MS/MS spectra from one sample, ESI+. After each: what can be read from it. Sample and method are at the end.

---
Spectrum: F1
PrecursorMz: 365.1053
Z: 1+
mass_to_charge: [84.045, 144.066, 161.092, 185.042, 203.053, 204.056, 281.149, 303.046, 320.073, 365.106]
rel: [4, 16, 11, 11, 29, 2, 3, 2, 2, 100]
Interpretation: C12H22NaO11+; most likely C12H22O11 as [M+Na]+. No structure assigned. A better scan would help confirm this. Confidence 0.71. RT = 32 s.
Peak formulas, by exact mass: 365.106: C12H22NaO11+ (precursor); 203.053: C6H12NaO6+; 185.042: C6H10NaO5+

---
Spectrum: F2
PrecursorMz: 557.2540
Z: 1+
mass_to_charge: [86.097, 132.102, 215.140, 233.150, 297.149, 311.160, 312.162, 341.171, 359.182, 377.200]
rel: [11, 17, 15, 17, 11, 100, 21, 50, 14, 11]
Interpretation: Losses from the precursor: C12H20O10 to 233.150. By mass alone: 86.097 C5H12N+. RT = 34 s

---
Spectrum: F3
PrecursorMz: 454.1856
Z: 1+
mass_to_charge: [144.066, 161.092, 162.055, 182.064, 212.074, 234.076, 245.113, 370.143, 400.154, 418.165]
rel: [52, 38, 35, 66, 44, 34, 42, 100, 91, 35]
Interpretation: Losses from the precursor: 2 H2O to 418.165, 3 H2O to 400.154. By mass alone: 144.066 C6H10NO3+. RT = 37 s

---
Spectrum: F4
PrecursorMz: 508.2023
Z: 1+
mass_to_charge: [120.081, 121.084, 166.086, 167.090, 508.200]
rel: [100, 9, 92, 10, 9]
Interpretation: Ion formula probably C21H34NO13+. This ion alone may not settle the call. Confidence 0.87. RT = 32 s.
Peak formulas, by exact mass: 508.200: C21H34NO13+ (precursor); 166.086: C9H12NO2+; 120.081: C8H10N+

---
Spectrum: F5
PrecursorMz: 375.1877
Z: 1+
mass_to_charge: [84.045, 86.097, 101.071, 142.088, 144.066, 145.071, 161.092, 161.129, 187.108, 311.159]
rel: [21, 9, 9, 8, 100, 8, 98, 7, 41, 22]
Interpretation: C15H27N4O7+; most likely C15H26N4O7 as [M+H]+. No structure assigned. A better scan would help confirm this. Confidence 0.88. RT = 34 s.
Peak formulas, by exact mass: 187.108: C8H15N2O3+; 161.129: C7H17N2O2+; 161.092: C6H13N2O3+; 144.066: C6H10NO3+; 101.071: C4H9N2O+; 86.097: C5H12N+; 84.045: C4H6NO+

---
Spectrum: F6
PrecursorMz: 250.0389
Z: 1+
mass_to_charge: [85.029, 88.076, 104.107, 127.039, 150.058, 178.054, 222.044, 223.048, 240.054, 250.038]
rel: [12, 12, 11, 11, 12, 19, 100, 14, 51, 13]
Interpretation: Likely calcium adduct ion: CaC10H12NO4+. Confidence 0.76. RT = 34 s

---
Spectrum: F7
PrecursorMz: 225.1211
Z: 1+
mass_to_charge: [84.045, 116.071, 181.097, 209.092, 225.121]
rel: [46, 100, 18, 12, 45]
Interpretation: C9H18N2NaO3+; most likely C9H18N2O3 as [M+Na]+. No structure assigned. This ion alone may not settle the call. Confidence 0.72. RT = 35 s.
Peak formulas, by exact mass: 225.121: C9H18N2NaO3+ (precursor); 116.071: C5H10NO2+; 84.045: C4H6NO+

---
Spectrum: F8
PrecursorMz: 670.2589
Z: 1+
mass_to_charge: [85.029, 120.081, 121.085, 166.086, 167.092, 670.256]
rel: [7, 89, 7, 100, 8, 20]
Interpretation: By mass alone: 120.081 C8H10N+, 85.029 C4H5O2+. Often a marker: 120.081 (phenylalanine immonium); isomers are possible. RT = 35 s

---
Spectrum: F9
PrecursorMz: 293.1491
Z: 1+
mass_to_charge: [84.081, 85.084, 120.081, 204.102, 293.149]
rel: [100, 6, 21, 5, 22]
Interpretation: Ion formula probably C15H21N2O4+. Confidence 0.52. RT = 34 s.
Peak formulas, by exact mass: 293.149: C15H21N2O4+ (precursor); 204.102: C12H14NO2+; 120.081: C8H10N+; 84.081: C5H10N+

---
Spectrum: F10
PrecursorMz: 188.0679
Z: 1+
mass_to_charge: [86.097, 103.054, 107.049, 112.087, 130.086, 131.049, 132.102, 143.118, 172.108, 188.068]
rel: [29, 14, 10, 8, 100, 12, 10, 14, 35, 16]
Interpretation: The ion is C9H11NNaO2+. This ion alone may not settle the call. Some main peaks are unassigned, so the spectrum may be mixed. RT = 33 s

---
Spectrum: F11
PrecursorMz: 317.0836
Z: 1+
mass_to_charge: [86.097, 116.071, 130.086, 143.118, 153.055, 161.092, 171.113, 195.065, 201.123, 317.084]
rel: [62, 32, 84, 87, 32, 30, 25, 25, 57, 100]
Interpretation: By mass alone: 116.071 C5H10NO2+, 86.097 C5H12N+. Often a marker: 86.097 (leucine or isoleucine immonium); isomers are possible. RT = 36 s

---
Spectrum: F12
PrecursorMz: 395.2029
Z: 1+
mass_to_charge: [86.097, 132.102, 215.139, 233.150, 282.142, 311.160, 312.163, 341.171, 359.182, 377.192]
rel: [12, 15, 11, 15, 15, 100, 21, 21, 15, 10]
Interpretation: C16H31N2O9+; most likely C16H30N2O9 as [M+H]+. No structure assigned. Likely class: Carboxylic acids and derivatives. Confidence 0.87. RT = 33 s.
Peak formulas, by exact mass: 377.192: C16H29N2O8+; 359.182: C16H27N2O7+; 341.171: C16H25N2O6+; 311.160: C15H23N2O5+; 233.150: C10H21N2O4+; 215.139: C10H19N2O3+; 132.102: C6H14NO2+; 86.097: C5H12N+

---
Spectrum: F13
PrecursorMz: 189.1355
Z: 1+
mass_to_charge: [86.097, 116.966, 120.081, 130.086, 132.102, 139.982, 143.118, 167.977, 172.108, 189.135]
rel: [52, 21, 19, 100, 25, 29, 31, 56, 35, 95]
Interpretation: C7H17N4O2+; most likely C7H16N4O2 as [M+H]+. No structure assigned. Confidence 0.86. RT = 36 s.
Peak formulas, by exact mass: 189.135: C7H17N4O2+ (precursor); 172.108: C7H14N3O2+; 132.102: C6H14NO2+; 130.086: C6H12NO2+; 86.097: C5H12N+

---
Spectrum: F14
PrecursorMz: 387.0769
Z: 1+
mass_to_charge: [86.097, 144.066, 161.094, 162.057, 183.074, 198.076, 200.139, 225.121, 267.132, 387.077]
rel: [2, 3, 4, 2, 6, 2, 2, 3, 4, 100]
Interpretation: By mass alone: 144.066 C6H10NO3+, 86.097 C5H12N+. Often a marker: 86.097 (leucine or isoleucine immonium); isomers are possible. RT = 34 s

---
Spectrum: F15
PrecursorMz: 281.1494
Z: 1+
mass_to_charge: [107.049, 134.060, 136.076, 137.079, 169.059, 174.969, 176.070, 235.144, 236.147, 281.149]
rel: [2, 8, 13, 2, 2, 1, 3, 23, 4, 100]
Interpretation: Ion formula probably C14H21N2O4+. Likely class: Carboxylic acids and derivatives. Confidence 0.90. RT = 37 s.
Chance of each structure for C14H20N2O4 [M+H]+: CCC(C)C(N=Cc1c(CO)cnc(C)c1O)C(=O)O, p=0.17; Val-Tyr, CC(C)C(N)C(=O)NC(Cc1ccc(O)cc1)C(=O)O, p=0.03; not listed, p=0.80
Peak formulas, by exact mass: 281.149: C14H21N2O4+ (precursor); 235.144: C13H19N2O2+; 176.070: C10H10NO2+; 136.076: C8H10NO+; 134.060: C8H8NO+; 107.049: C7H7O+

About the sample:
Organism: Zea mays
Instrument: Q-Exactive
Preparation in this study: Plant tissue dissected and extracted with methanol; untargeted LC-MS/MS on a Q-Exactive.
Treatment: untreated control
Material: corn plant tissue
Extract: methanol
Dataset: Corn-Bacillus Interaction V
Tags: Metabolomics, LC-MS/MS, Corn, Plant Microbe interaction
